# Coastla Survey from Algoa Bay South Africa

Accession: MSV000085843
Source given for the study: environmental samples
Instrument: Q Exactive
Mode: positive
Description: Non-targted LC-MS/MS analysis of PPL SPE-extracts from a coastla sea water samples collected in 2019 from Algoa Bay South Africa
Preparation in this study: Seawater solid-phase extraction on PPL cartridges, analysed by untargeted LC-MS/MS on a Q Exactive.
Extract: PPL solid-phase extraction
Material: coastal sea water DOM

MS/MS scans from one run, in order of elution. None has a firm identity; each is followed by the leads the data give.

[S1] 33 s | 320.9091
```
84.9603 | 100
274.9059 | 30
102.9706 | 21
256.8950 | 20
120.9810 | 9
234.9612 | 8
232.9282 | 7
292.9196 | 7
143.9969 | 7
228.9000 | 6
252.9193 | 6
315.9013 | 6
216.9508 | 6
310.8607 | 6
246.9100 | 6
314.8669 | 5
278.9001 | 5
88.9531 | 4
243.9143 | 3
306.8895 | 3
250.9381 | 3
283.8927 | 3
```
Likely inorganic or metal-containing ion. Estimated probability 0.65.

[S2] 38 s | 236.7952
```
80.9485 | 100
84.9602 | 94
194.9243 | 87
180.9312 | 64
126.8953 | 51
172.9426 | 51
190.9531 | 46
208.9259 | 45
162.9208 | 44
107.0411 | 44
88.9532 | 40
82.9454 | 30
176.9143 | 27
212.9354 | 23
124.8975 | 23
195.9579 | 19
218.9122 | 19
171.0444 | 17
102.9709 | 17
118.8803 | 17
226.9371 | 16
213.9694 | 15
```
Likely inorganic or metal-containing ion. Estimated probability 0.65.

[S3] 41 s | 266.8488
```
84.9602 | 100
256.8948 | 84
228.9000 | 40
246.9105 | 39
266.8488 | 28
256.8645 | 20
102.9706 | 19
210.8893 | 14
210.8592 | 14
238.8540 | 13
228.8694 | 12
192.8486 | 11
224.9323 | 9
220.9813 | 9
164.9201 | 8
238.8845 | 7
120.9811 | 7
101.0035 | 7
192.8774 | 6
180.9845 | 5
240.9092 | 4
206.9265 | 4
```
Likely inorganic or metal-containing ion. Estimated probability 0.80.
